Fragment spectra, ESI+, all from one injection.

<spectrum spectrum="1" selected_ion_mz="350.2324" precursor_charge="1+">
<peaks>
<pt mz="81.0700" i="4" ion="C6H9+"/>
<pt mz="95.0854" i="7" ion="C7H11+"/>
<pt mz="107.0856" i="4"/>
<pt mz="121.1012" i="4" ion="C9H13+"/>
<pt mz="124.0759" i="8"/>
<pt mz="125.0963" i="6" ion="C8H13O+"/>
<pt mz="126.0222" i="5"/>
<pt mz="135.1169" i="6" ion="C10H15+"/>
<pt mz="149.1329" i="5" ion="C11H17+"/>
<pt mz="157.1009" i="3"/>
<pt mz="175.1118" i="7" ion="C12H15O+ loss of C8H17NO3"/>
<pt mz="189.1274" i="4"/>
<pt mz="195.1172" i="11"/>
<pt mz="213.1307" i="4"/>
<pt mz="229.1949" i="3"/>
<pt mz="251.1791" i="35" ion="C19H23+ loss of CH9NO4"/>
<pt mz="252.1828" i="10"/>
<pt mz="259.2053" i="4"/>
<pt mz="269.1894" i="100" ion="C19H25O+ loss of CH7NO3"/>
<pt mz="270.1927" i="26"/>
<pt mz="279.1785" i="4"/>
<pt mz="287.2004" i="7" ion="C19H27O2+ loss of CH5NO2"/>
<pt mz="297.1840" i="13" ion="C20H25O2+ loss of 2 H2O + NH3"/>
<pt mz="305.2101" i="17" ion="C19H29O3+ loss of CH3NO"/>
<pt mz="306.2125" i="3"/>
<pt mz="315.1597" i="4"/>
<pt mz="315.1948" i="68" ion="C20H27O3+ loss of H2O + NH3"/>
<pt mz="316.1984" i="18"/>
</peaks>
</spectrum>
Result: [M+NH4]+ of C20H28O4; a weak lead is CC(C)(O)c1ccc2c(c1)C(O)CC1C(C)(C(=O)O)CCCC21C or something close to it. RT 4.1 min.
Chance of each structure for C20H28O4 [M+NH4]+: CC(C)(O)c1ccc2c(c1)C(O)CC1C(C)(C(=O)O)CCCC21C 0.28; CC(CO)c1ccc2c(c1)C(O)CC1C(C)(C(=O)O)CCCC21C 0.12; 1beta,7beta-Dihydroxydehydroabietic acid, CC(C)c1ccc2c(c1)C(O)CC1C(C)(C(=O)O)CCC(O)C21C 0.05; CC(C)(O)c1ccc2c(c1)CCC1C(C)(C(=O)O)CCC(O)C21C 0.03; CC(O)(CO)c1ccc2c(c1)CCC1C(C)(C(=O)O)CCCC21C 0.03; other 0.49

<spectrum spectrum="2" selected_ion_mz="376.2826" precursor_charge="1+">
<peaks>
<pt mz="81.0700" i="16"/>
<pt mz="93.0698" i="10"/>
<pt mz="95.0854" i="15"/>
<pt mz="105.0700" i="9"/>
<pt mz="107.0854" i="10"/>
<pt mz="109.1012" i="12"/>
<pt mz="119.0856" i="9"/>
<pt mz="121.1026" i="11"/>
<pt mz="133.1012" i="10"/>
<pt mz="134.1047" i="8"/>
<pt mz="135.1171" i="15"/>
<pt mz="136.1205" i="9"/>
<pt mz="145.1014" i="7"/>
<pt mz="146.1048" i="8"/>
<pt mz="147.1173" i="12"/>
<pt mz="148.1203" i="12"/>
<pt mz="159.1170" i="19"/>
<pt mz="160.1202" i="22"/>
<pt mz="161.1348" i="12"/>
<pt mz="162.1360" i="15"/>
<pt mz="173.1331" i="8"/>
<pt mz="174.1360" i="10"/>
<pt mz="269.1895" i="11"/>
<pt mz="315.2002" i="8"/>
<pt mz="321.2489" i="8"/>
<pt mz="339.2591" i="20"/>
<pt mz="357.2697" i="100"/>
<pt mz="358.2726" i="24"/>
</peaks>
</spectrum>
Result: Ion formula probably C23H38NO3+. RT 4.0 min.

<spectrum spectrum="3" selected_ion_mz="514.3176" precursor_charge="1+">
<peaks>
<pt mz="59.0496" i="23" ion="C3H7O+"/>
<pt mz="81.0700" i="12" ion="C6H9+"/>
<pt mz="95.0854" i="11" ion="C7H11+"/>
<pt mz="107.0856" i="14" ion="C8H11+"/>
<pt mz="109.1014" i="10" ion="C8H13+"/>
<pt mz="124.0428" i="100" ion="C3H10NO2S+"/>
<pt mz="126.0221" i="10" ion="C2H8NO3S+"/>
<pt mz="131.0704" i="39" ion="C6H11O3+"/>
<pt mz="147.1170" i="10" ion="C11H15+"/>
<pt mz="149.0962" i="16" ion="C10H13O+"/>
<pt mz="159.1189" i="12"/>
<pt mz="162.1124" i="33" ion="C7H16NO3+"/>
<pt mz="199.1487" i="11" ion="C15H19+"/>
<pt mz="206.0846" i="14" ion="C8H16NO3S+"/>
<pt mz="209.1327" i="22" ion="C16H17+"/>
<pt mz="211.1490" i="12" ion="C16H19+"/>
<pt mz="213.1639" i="12" ion="C16H21+"/>
<pt mz="225.1638" i="10" ion="C17H21+"/>
<pt mz="227.1434" i="22" ion="C16H19O+"/>
<pt mz="227.1827" i="9" ion="C14H27S+"/>
<pt mz="319.2416" i="30" ion="C24H31+ loss of C3H17NO6S"/>
<pt mz="337.2517" i="52" ion="C24H33O+ loss of C3H15NO5S"/>
<pt mz="338.2617" i="11" ion="C24H34O+•"/>
<pt mz="355.2633" i="12" ion="C24H35O2+ loss of C3H13NO4S"/>
<pt mz="460.2875" i="36" ion="C27H42NO3S+ loss of 3 H2O"/>
<pt mz="461.2919" i="13"/>
<pt mz="478.3000" i="21" ion="C27H44NO4S+ loss of 2 H2O"/>
<pt mz="479.3038" i="12" ion="C27H45NO4S+•"/>
</peaks>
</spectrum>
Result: Ion formula probably C27H48NO6S+. RT 4.0 min.
Chance of each structure for C27H47NO6S [M+H]+: CC(CCC(=O)NCCS(C)(=O)=O)C1CCC2C3C(O)C(O)C4CC(O)CCC4(C)C3CCC12C (in silico) 0.12; other 0.88

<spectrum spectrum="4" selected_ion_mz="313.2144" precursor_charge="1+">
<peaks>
<pt mz="55.0547" i="7" ion="C4H7+"/>
<pt mz="81.0700" i="15" ion="C6H9+"/>
<pt mz="85.0648" i="11" ion="C5H9O+"/>
<pt mz="95.0855" i="18" ion="C7H11+"/>
<pt mz="107.0855" i="8" ion="C8H11+"/>
<pt mz="109.1012" i="11" ion="C8H13+"/>
<pt mz="119.0857" i="77" ion="C9H11+ loss of C12H18O2"/>
<pt mz="121.1014" i="11" ion="C9H13+ loss of C12H16O2"/>
<pt mz="128.1436" i="11"/>
<pt mz="133.1014" i="75" ion="C10H13+ loss of C11H16O2"/>
<pt mz="134.1048" i="11"/>
<pt mz="143.0858" i="8" ion="C11H11+ loss of C10H18O2"/>
<pt mz="145.1013" i="37" ion="C11H13+ loss of C10H16O2"/>
<pt mz="157.1012" i="49" ion="C12H13+ loss of C9H16O2"/>
<pt mz="158.1071" i="9"/>
<pt mz="159.1169" i="36" ion="C12H15+ loss of C9H14O2"/>
<pt mz="171.1169" i="82" ion="C13H15+ loss of C8H14O2"/>
<pt mz="172.1205" i="14"/>
<pt mz="173.1327" i="23" ion="C13H17+ loss of C8H12O2"/>
<pt mz="181.1225" i="8" ion="C11H17O2+ loss of C10H12"/>
<pt mz="183.1173" i="9" ion="C14H15+ loss of C7H14O2"/>
<pt mz="185.1327" i="28" ion="C14H17+ loss of C7H12O2"/>
<pt mz="187.1483" i="8" ion="C14H19+ loss of C7H10O2"/>
<pt mz="199.1485" i="27" ion="C15H19+ loss of C6H10O2"/>
<pt mz="213.1638" i="12" ion="C16H21+ loss of C5H8O2"/>
<pt mz="251.1797" i="7" ion="C19H23+ loss of C2H6O2"/>
<pt mz="277.1991" i="8"/>
<pt mz="313.2153" i="100" ion="C21H29O2+ precursor"/>
</peaks>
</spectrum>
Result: Ion formula probably C21H29O2+. RT 4.0 min.

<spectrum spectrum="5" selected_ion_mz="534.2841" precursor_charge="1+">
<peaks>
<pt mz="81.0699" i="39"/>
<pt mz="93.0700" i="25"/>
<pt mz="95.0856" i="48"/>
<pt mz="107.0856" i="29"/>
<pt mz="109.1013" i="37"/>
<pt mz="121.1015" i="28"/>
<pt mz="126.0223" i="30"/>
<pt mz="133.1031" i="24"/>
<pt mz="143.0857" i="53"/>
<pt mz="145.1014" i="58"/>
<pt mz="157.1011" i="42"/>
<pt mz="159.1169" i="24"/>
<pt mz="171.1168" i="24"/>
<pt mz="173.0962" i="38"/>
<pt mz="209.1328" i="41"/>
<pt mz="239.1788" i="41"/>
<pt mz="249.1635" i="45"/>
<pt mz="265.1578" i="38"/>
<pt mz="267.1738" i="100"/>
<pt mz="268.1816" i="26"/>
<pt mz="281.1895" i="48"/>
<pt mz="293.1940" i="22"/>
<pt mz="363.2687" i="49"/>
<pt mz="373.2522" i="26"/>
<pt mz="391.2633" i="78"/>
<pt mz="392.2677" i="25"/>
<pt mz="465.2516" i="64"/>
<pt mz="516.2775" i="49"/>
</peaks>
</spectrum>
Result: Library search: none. Candidate ion formulas, none certain: C25H45NO9P+ (score 0.26, explains 95%); C32H40NO6+ (score 0.19, explains 96%). Small ions: 171.1168 C13H15+, 159.1169 C12H15+, 157.1011 C12H13+, 145.1014 C11H13+, 143.0857 C11H11+, 121.1015 C9H13+, 109.1013 C8H13+, 107.0856 C8H11+, 95.0856 C7H11+, 93.0700 C7H9+, 81.0699 C6H9+. RT 4.2 min.

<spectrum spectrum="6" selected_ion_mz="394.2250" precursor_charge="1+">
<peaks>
<pt mz="67.0545" i="61" ion="C5H7+"/>
<pt mz="69.0701" i="30" ion="C5H9+"/>
<pt mz="81.0700" i="90" ion="C6H9+"/>
<pt mz="83.0856" i="30" ion="C6H11+"/>
<pt mz="93.0709" i="40" ion="C7H9+"/>
<pt mz="95.0856" i="83" ion="C7H11+"/>
<pt mz="107.0491" i="100" ion="C7H7O+"/>
<pt mz="107.0855" i="41" ion="C8H11+"/>
<pt mz="109.1013" i="57" ion="C8H13+"/>
<pt mz="119.0856" i="34" ion="C9H11+"/>
<pt mz="121.1028" i="44"/>
<pt mz="126.0237" i="26"/>
<pt mz="133.1014" i="26" ion="C10H13+"/>
<pt mz="135.1188" i="26"/>
<pt mz="139.0397" i="42" ion="C7H7O3+"/>
<pt mz="147.1171" i="35" ion="C11H15+"/>
<pt mz="149.1328" i="29" ion="C11H17+"/>
<pt mz="159.1171" i="42" ion="C12H15+"/>
<pt mz="161.1331" i="29" ion="C12H17+"/>
<pt mz="165.0206" i="58"/>
<pt mz="183.0289" i="98" ion="C8H7O5+"/>
<pt mz="226.1224" i="94"/>
<pt mz="277.2153" i="57"/>
<pt mz="279.2317" i="37"/>
<pt mz="289.0757" i="35"/>
<pt mz="301.0699" i="100"/>
<pt mz="357.2697" i="54"/>
<pt mz="359.1947" i="47"/>
</peaks>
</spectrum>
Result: C18H36NO6S+; most likely C18H32O6S as [M+NH4]+. No structure assigned. A better scan would help confirm this. RT 4.1 min.

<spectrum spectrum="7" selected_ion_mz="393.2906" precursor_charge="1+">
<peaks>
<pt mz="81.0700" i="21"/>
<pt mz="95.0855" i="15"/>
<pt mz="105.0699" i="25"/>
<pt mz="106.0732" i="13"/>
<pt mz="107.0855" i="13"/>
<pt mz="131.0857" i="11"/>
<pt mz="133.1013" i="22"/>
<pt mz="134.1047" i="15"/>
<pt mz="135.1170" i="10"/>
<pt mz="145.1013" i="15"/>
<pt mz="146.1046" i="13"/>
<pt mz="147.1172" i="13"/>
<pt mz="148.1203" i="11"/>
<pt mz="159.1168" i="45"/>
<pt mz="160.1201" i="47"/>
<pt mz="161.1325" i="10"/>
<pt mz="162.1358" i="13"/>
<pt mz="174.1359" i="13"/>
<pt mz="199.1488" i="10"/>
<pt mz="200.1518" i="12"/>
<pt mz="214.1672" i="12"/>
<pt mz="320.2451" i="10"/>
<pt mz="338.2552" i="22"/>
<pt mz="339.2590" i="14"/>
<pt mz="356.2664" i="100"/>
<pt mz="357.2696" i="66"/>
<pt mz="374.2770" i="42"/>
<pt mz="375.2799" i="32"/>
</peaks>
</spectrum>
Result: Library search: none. No formula scored well. Neutral losses: H2O to 375.2799, 2 H2O to 357.2696, 3 H2O to 339.2590. Small ions: 161.1325 C12H17+, 159.1168 C12H15+, 147.1172 C11H15+, 145.1013 C11H13+, 135.1170 C10H15+, 133.1013 C10H13+, 131.0857 C10H11+, 107.0855 C8H11+, 105.0699 C8H9+, 95.0855 C7H11+, 81.0700 C6H9+. RT 4.1 min.

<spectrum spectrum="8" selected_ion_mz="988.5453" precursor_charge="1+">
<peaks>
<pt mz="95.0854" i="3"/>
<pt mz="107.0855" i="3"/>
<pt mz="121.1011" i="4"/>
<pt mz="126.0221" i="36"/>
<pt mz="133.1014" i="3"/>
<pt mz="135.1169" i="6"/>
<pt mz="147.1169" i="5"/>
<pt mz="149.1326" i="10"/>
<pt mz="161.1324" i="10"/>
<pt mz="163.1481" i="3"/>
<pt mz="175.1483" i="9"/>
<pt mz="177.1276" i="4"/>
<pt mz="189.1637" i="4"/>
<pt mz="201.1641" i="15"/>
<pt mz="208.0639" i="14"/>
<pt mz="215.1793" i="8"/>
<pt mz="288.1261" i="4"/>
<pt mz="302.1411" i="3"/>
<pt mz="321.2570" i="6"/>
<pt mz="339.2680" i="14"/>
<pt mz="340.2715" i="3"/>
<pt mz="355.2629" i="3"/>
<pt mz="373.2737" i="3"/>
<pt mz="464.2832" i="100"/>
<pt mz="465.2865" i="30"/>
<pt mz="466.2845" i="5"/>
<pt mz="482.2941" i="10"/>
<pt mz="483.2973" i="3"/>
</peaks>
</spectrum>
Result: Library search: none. No formula scored well. Small ions: 161.1324 C12H17+, 149.1326 C11H17+, 147.1169 C11H15+, 135.1169 C10H15+. RT 4.2 min.

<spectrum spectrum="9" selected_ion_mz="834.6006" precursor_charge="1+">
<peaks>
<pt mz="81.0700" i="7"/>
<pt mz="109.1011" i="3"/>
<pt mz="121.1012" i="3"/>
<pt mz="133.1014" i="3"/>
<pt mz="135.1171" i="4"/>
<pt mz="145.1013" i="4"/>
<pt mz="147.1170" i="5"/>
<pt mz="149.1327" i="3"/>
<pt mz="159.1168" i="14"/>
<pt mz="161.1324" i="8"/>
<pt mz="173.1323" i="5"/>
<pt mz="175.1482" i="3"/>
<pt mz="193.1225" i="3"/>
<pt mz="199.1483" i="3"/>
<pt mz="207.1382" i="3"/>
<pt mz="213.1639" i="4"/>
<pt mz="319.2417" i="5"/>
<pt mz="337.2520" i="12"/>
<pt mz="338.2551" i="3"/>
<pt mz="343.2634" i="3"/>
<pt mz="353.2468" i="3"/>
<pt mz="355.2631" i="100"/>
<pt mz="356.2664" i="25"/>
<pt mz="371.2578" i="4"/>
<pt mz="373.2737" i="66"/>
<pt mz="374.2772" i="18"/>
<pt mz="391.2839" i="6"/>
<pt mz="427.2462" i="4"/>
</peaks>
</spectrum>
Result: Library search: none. No formula scored well. Small ions: 173.1323 C13H17+, 161.1324 C12H17+, 159.1168 C12H15+, 147.1170 C11H15+, 81.0700 C6H9+. RT 4.0 min.

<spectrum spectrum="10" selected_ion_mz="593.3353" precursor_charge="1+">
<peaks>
<pt mz="55.0547" i="1"/>
<pt mz="83.0857" i="1"/>
<pt mz="86.0967" i="1"/>
<pt mz="109.1014" i="1"/>
<pt mz="121.0891" i="1"/>
<pt mz="122.0714" i="2"/>
<pt mz="126.0225" i="1"/>
<pt mz="126.0918" i="2"/>
<pt mz="164.0706" i="2"/>
<pt mz="180.1022" i="7" ion="C10H14NO2+"/>
<pt mz="181.1057" i="1"/>
<pt mz="271.1438" i="2"/>
<pt mz="285.1588" i="7" ion="C17H21N2O2+"/>
<pt mz="286.1626" i="1"/>
<pt mz="301.1548" i="3"/>
<pt mz="325.1547" i="1"/>
<pt mz="343.1652" i="41" ion="C19H23N2O4+"/>
<pt mz="344.1726" i="100" ion="C19H24N2O4+•"/>
<pt mz="345.1763" i="24"/>
<pt mz="346.1776" i="2"/>
<pt mz="468.2501" i="11" ion="C26H34N3O5+ loss of C7H11NO"/>
<pt mz="469.2558" i="9"/>
<pt mz="470.2615" i="2"/>
<pt mz="593.3326" i="18" ion="C33H45N4O6+ precursor"/>
</peaks>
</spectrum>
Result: C33H45N4O6+; most likely C33H44N4O6 as [M+H]+. No structure assigned. Likely class: Tetrapyrroles and derivatives. RT 4.0 min.
Chance of each structure for C33H44N4O6 [M+H]+: CCC1=C(C)C(Cc2[nH]c(C=C3N=C(CC4NC(=O)C(C)C4CC)C(C)=C3CCC(=O)O)c(CCC(=O)O)c2C)NC1=O (in silico) 0.16; other 0.84

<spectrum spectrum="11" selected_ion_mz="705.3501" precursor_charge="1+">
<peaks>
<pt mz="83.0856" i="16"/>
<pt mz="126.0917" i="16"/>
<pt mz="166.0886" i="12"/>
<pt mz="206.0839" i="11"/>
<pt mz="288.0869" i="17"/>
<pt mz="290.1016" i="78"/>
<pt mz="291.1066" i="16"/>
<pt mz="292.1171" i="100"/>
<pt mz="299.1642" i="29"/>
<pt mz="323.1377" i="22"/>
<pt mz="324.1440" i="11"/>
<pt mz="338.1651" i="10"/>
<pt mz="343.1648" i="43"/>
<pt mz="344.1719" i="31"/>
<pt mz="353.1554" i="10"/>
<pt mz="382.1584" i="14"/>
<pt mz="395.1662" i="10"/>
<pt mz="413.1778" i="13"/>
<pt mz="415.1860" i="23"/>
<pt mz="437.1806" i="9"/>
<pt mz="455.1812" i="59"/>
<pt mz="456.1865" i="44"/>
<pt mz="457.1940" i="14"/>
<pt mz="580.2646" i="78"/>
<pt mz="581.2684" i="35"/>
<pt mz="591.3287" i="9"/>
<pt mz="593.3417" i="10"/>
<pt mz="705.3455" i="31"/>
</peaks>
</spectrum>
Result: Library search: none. No formula scored well. Small ions: 126.0917 C7H12NO+, 83.0856 C6H11+. RT 4.1 min.

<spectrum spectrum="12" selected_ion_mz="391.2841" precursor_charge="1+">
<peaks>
<pt mz="81.0700" i="14" ion="C6H9+"/>
<pt mz="93.0699" i="7" ion="C7H9+"/>
<pt mz="95.0855" i="10" ion="C7H11+"/>
<pt mz="101.0597" i="7" ion="C5H9O2+"/>
<pt mz="105.0699" i="9" ion="C8H9+"/>
<pt mz="107.0855" i="9" ion="C8H11+"/>
<pt mz="109.1012" i="11" ion="C8H13+"/>
<pt mz="119.0856" i="9" ion="C9H11+"/>
<pt mz="121.1012" i="10" ion="C9H13+"/>
<pt mz="133.1013" i="11" ion="C10H13+"/>
<pt mz="135.1170" i="12" ion="C10H15+"/>
<pt mz="145.1013" i="13" ion="C11H13+"/>
<pt mz="147.1169" i="16" ion="C11H15+"/>
<pt mz="149.1326" i="8" ion="C11H17+"/>
<pt mz="159.1168" i="34" ion="C12H15+"/>
<pt mz="161.1324" i="19" ion="C12H17+"/>
<pt mz="173.1326" i="13" ion="C13H17+"/>
<pt mz="175.1483" i="7" ion="C13H19+"/>
<pt mz="185.1325" i="7" ion="C14H17+"/>
<pt mz="193.1226" i="6" ion="C12H17O2+ loss of C12H22O2"/>
<pt mz="199.1484" i="11" ion="C15H19+ loss of C9H20O4"/>
<pt mz="213.1639" i="10" ion="C16H21+ loss of C8H18O4"/>
<pt mz="319.2415" i="8" ion="C24H31+ loss of H8O4"/>
<pt mz="337.2521" i="16" ion="C24H33O+ loss of 3 H2O"/>
<pt mz="355.2631" i="100" ion="C24H35O2+ loss of 2 H2O"/>
<pt mz="356.2664" i="30"/>
<pt mz="373.2735" i="20" ion="C24H37O3+ loss of H2O"/>
<pt mz="374.2769" i="6"/>
</peaks>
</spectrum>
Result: [M+H-H2O]+ of C24H40O5; probably cholic acid, CC(CCC(=O)O)C1CCC2C3C(O)CC4CC(O)CCC4(C)C3CC(O)C12C or a near isomer. Likely class: Steroids and steroid derivatives. RT 4.0 min.
Chance of each structure: cholic acid, CC(CCC(=O)O)C1CCC2C3C(O)CC4CC(O)CCC4(C)C3CC(O)C12C as [M+H-H2O]+ 0.35; CC(CCC(=O)O)C1CCC2C3CCC4CC(O)CCC4(C)C34OC4CC12C as [M+H]+ 0.04; 3beta-Hydroxy-11-oxo-5beta-cholan-24-oic Acid, CC(CCC(=O)O)C1CCC2C3CCC4CC(O)CCC4(C)C3C(=O)CC12C as [M+H]+ 0.04; CC(CCC(=O)O)C1CCC2C3C(O)CC4CC(O)CCC4(C)C3C(O)CC12C as [M+H-H2O]+ 0.04; 3alpha,12alpha,15alpha-Trihydroxy-5beta-cholan-24-oic Acid, CC(CCC(=O)O)C1CC(O)C2C3CCC4CC(O)CCC4(C)C3CC(O)C12C as [M+H-H2O]+ 0.04; other 0.49

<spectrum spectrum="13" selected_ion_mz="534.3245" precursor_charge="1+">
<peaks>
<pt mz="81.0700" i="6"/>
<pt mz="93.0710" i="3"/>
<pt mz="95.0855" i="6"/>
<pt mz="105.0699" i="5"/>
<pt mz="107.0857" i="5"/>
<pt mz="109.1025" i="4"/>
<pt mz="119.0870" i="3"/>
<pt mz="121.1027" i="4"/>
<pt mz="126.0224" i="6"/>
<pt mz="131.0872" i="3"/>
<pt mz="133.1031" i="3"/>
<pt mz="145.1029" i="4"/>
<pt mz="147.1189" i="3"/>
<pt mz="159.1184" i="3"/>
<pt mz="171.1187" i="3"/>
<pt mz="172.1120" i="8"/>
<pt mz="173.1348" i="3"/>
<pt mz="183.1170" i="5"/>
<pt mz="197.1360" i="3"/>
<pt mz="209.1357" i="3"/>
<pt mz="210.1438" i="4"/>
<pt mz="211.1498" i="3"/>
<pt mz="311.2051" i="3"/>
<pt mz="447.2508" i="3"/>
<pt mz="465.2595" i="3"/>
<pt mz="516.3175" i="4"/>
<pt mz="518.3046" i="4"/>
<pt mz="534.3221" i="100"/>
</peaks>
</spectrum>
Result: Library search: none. No formula scored well. Small ions: 172.1120 C12H14N+, 107.0857 C8H11+, 105.0699 C8H9+, 95.0855 C7H11+, 93.0710 C7H9+, 81.0700 C6H9+. RT 4.0 min.

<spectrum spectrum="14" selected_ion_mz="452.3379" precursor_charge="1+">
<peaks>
<pt mz="69.0708" i="18" ion="C5H9+"/>
<pt mz="81.0699" i="45" ion="C6H9+"/>
<pt mz="93.0705" i="23" ion="C7H9+"/>
<pt mz="95.0854" i="40" ion="C7H11+"/>
<pt mz="99.0815" i="18" ion="C6H11O+"/>
<pt mz="105.0707" i="18" ion="C8H9+"/>
<pt mz="107.0866" i="27"/>
<pt mz="109.1023" i="25"/>
<pt mz="119.0868" i="25"/>
<pt mz="121.1027" i="25"/>
<pt mz="123.1181" i="18"/>
<pt mz="126.0222" i="47"/>
<pt mz="133.1015" i="33" ion="C10H13+"/>
<pt mz="147.1187" i="19"/>
<pt mz="165.0911" i="38" ion="C10H13O2+"/>
<pt mz="185.1348" i="17"/>
<pt mz="199.1511" i="19"/>
<pt mz="213.1667" i="21"/>
<pt mz="325.2576" i="22"/>
<pt mz="353.2474" i="100" ion="C24H33O2+ loss of C2H13NO3"/>
<pt mz="354.2567" i="20" ion="C24H34O2+•"/>
<pt mz="371.2585" i="90" ion="C24H35O3+ loss of C2H11NO2"/>
<pt mz="372.2613" i="38"/>
<pt mz="389.2684" i="92" ion="C24H37O4+ loss of C2H9NO"/>
<pt mz="390.2729" i="30"/>
<pt mz="407.2801" i="35" ion="C24H39O5+ loss of C2H7N"/>
<pt mz="430.1641" i="26"/>
<pt mz="447.3541" i="17"/>
</peaks>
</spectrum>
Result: Ion formula probably C26H46NO5+. RT 4.1 min.

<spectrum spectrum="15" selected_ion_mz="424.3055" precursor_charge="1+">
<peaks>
<pt mz="107.0855" i="6" ion="C8H11+"/>
<pt mz="133.1013" i="6" ion="C10H13+"/>
<pt mz="145.1013" i="7" ion="C11H13+"/>
<pt mz="147.1169" i="7" ion="C11H15+"/>
<pt mz="159.1167" i="11" ion="C12H15+"/>
<pt mz="161.1324" i="6" ion="C12H17+"/>
<pt mz="197.1327" i="6" ion="C15H17+"/>
<pt mz="199.1483" i="7" ion="C15H19+"/>
<pt mz="209.1328" i="6" ion="C16H17+"/>
<pt mz="211.1481" i="6" ion="C16H19+"/>
<pt mz="213.1638" i="12" ion="C16H21+"/>
<pt mz="227.1427" i="8" ion="C16H19O+ loss of C8H23NO4"/>
<pt mz="229.1584" i="7" ion="C16H21O+ loss of C8H21NO4"/>
<pt mz="231.1742" i="7" ion="C16H23O+ loss of C8H19NO4"/>
<pt mz="245.1531" i="6"/>
<pt mz="317.2256" i="6"/>
<pt mz="325.2518" i="10" ion="C23H33O+ loss of CH9NO4"/>
<pt mz="335.2363" i="17" ion="C24H31O+ loss of H11NO4"/>
<pt mz="353.2472" i="66" ion="C24H33O2+ loss of H9NO3"/>
<pt mz="354.2506" i="20"/>
<pt mz="355.2621" i="17"/>
<pt mz="371.2578" i="100" ion="C24H35O3+ loss of 2 H2O + NH3"/>
<pt mz="372.2612" i="33"/>
<pt mz="373.2710" i="11"/>
<pt mz="389.2684" i="42" ion="C24H37O4+ loss of H2O + NH3"/>
<pt mz="390.2721" i="13"/>
<pt mz="407.2791" i="17" ion="C24H39O5+ loss of NH3"/>
<pt mz="408.2830" i="6"/>
</peaks>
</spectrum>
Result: [M+NH4]+ of C24H38O5; probably 3-alpha-7-beta-12-keto, CC(CCC(=O)O)C1CCC2C3C(O)CC4CC(O)CCC4(C)C3CC(=O)C12C or a near isomer. Likely class: Steroids and steroid derivatives. RT 4.1 min.
Chance of each structure for C24H38O5 [M+NH4]+: 3-alpha-7-beta-12-keto, CC(CCC(=O)O)C1CCC2C3C(O)CC4CC(O)CCC4(C)C3CC(=O)C12C 0.46; CC(CCC(=O)O)C1CCC2C3C(=O)C(O)C4CC(O)CCC4(C)C3CCC12C 0.05; 3alpha,12beta-Dihydroxy-11-oxo-5beta-cholan-24-oic Acid, CC(CCC(=O)O)C1CCC2C3CCC4CC(O)CCC4(C)C3C(=O)C(O)C12C 0.04; CC(CCC(=O)O)C1CCC2C3OC(=O)CC4CC(O)CCC4(C)C3CCC12C 0.03; CC(CCC(=O)O)C1CC(=O)C2C3CCC4CC(O)CCC4(C)C3CC(O)C12C 0.03; other 0.39

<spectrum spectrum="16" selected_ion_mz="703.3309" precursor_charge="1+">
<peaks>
<pt mz="162.0914" i="3"/>
<pt mz="166.0887" i="2"/>
<pt mz="180.1045" i="2"/>
<pt mz="206.0814" i="7" ion="C11H12NO3+"/>
<pt mz="290.0713" i="2"/>
<pt mz="290.1017" i="41" ion="C15H16NO5+"/>
<pt mz="291.1055" i="10"/>
<pt mz="292.1170" i="27"/>
<pt mz="293.1209" i="4"/>
<pt mz="343.1652" i="100" ion="C19H23N2O4+"/>
<pt mz="344.1686" i="22"/>
<pt mz="413.1703" i="7" ion="C22H25N2O6+"/>
<pt mz="414.1822" i="3"/>
<pt mz="415.1861" i="9" ion="C22H27N2O6+"/>
<pt mz="464.2251" i="2"/>
<pt mz="466.2339" i="4"/>
<pt mz="467.2497" i="2"/>
<pt mz="589.3015" i="18" ion="C33H41N4O6+ loss of C5H6O3"/>
<pt mz="590.3032" i="6"/>
<pt mz="591.3169" i="5" ion="C33H43N4O6+ loss of C5H4O3"/>
</peaks>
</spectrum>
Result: Ion formula probably C38H47N4O9+. A better scan would help confirm this. RT 4.2 min.

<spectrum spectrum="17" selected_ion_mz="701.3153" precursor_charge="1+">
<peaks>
<pt mz="290.1016" i="57" ion="C15H16NO5+"/>
<pt mz="292.1219" i="8"/>
<pt mz="309.1246" i="15" ion="C18H17N2O3+"/>
<pt mz="322.1303" i="19" ion="C16H20NO6+"/>
<pt mz="323.1387" i="21" ion="C19H19N2O3+"/>
<pt mz="337.1601" i="9"/>
<pt mz="343.1653" i="70" ion="C19H23N2O4+"/>
<pt mz="353.1497" i="17" ion="C20H21N2O4+"/>
<pt mz="367.1719" i="8"/>
<pt mz="381.1446" i="94" ion="C21H21N2O5+"/>
<pt mz="382.1492" i="35"/>
<pt mz="383.1581" i="17"/>
<pt mz="394.1585" i="9"/>
<pt mz="395.1599" i="13" ion="C22H23N2O5+"/>
<pt mz="411.1553" i="50" ion="C22H23N2O6+"/>
<pt mz="412.1600" i="14"/>
<pt mz="413.1690" i="11"/>
<pt mz="437.1710" i="40" ion="C24H25N2O6+"/>
<pt mz="453.1660" i="100" ion="C24H25N2O7+"/>
<pt mz="454.1719" i="76"/>
<pt mz="455.1808" i="87" ion="C24H27N2O7+"/>
<pt mz="456.1853" i="21"/>
<pt mz="576.2338" i="32" ion="C31H34N3O8+ loss of C7H11NO"/>
<pt mz="577.2381" i="19"/>
<pt mz="578.2497" i="100" ion="C31H36N3O8+ loss of C7H9NO"/>
<pt mz="579.2513" i="28"/>
<pt mz="589.3030" i="16" ion="C33H41N4O6+ loss of C5H4O3"/>
<pt mz="701.3207" i="27" ion="C38H45N4O9+ precursor"/>
</peaks>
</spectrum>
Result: C38H45N4O9+; most likely C38H44N4O9 as [M+H]+. No structure assigned. Likely class: Tetrapyrroles and derivatives. RT 4.0 min.
Chance of each structure for C38H44N4O9 [M+H]+: C=CC1=C(C)C(Cc2[nH]c(C3c4[nH]c(Cc5[nH]c(C=O)c(C)c5CCOC(=O)CC)c(C)c4C(=O)C3C(=O)OC)c(CCC(=O)O)c2C)NC1=O (in silico) 0.13; other 0.87

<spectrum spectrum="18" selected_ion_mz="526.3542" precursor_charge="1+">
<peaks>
<pt mz="70.0658" i="2" ion="C4H8N+"/>
<pt mz="72.0815" i="4" ion="C4H10N+"/>
<pt mz="75.0271" i="5"/>
<pt mz="81.0702" i="8" ion="C6H9+"/>
<pt mz="93.0707" i="6" ion="C7H9+"/>
<pt mz="95.0855" i="12" ion="C7H11+"/>
<pt mz="107.0855" i="8" ion="C8H11+"/>
<pt mz="109.1014" i="9" ion="C8H13+"/>
<pt mz="118.0862" i="8" ion="C5H12NO2+"/>
<pt mz="119.0866" i="3"/>
<pt mz="121.1026" i="6"/>
<pt mz="123.1181" i="4"/>
<pt mz="133.1030" i="5"/>
<pt mz="135.1186" i="6"/>
<pt mz="145.1034" i="5"/>
<pt mz="147.1187" i="6"/>
<pt mz="149.0976" i="2"/>
<pt mz="157.1028" i="3"/>
<pt mz="159.1186" i="5"/>
<pt mz="161.1342" i="4"/>
<pt mz="165.0932" i="6"/>
<pt mz="168.1043" i="4"/>
<pt mz="173.1350" i="4"/>
<pt mz="179.0728" i="6" ion="C13H9N+•"/>
<pt mz="211.1506" i="4"/>
<pt mz="411.2903" i="11" ion="C27H39O3+ loss of C5H9NO2"/>
<pt mz="429.3075" i="6"/>
<pt mz="526.3534" i="100" ion="C32H48NO5+ precursor"/>
</peaks>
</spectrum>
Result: Ion formula probably C32H48NO5+. This ion alone may not settle the call. RT 4.2 min.

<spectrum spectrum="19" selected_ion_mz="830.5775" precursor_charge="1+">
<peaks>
<pt mz="147.1168" i="3"/>
<pt mz="161.1322" i="3"/>
<pt mz="199.1482" i="3"/>
<pt mz="209.1325" i="3"/>
<pt mz="213.1637" i="8" ion="C16H21+"/>
<pt mz="227.1427" i="5" ion="C16H19O+"/>
<pt mz="231.1739" i="7" ion="C16H23O+"/>
<pt mz="243.1374" i="5" ion="C16H19O2+"/>
<pt mz="245.1531" i="5" ion="C16H21O2+"/>
<pt mz="259.1686" i="4"/>
<pt mz="271.1683" i="3"/>
<pt mz="307.2408" i="6" ion="C23H31+"/>
<pt mz="313.2151" i="4"/>
<pt mz="317.2253" i="4"/>
<pt mz="325.2517" i="13" ion="C23H33O+"/>
<pt mz="326.2551" i="3"/>
<pt mz="335.2361" i="11" ion="C24H31O+"/>
<pt mz="336.2396" i="3"/>
<pt mz="343.2628" i="4"/>
<pt mz="353.2471" i="62" ion="C24H33O2+"/>
<pt mz="354.2504" i="16"/>
<pt mz="371.2578" i="89" ion="C24H35O3+"/>
<pt mz="372.2611" i="23"/>
<pt mz="389.2683" i="77" ion="C24H37O4+"/>
<pt mz="390.2716" i="20"/>
<pt mz="407.2790" i="100" ion="C24H39O5+"/>
<pt mz="408.2822" i="26"/>
<pt mz="409.2847" i="3"/>
</peaks>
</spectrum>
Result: [2M+NH4]+ of C24H38O5; probably 3-Dehydrocholic acid, CC(CCC(=O)O)C1CCC2C3C(O)CC4CC(=O)CCC4(C)C3CC(O)C12C or a near isomer. Likely class: Steroids and steroid derivatives. This ion alone may not settle the call. RT 4.1 min.

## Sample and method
Organism or sample type: Mus musculus
Acquired on: Q-Exactive
Preparation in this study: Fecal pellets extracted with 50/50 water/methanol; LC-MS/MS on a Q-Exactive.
Cage: 12
Material: feces
Medium: high-fat diet
Latitude and longitude as deposited: 32.84 N, 117.26 W
Time: collection 9
Setting: On counter
Genotype: LDLR knockout
Extract: 50/50 water/methanol
Dose: 4 weeks
Treatment: room air control
Project: Mouse Fecal Metabolites
Tags: Mouse, Fecal, Feces
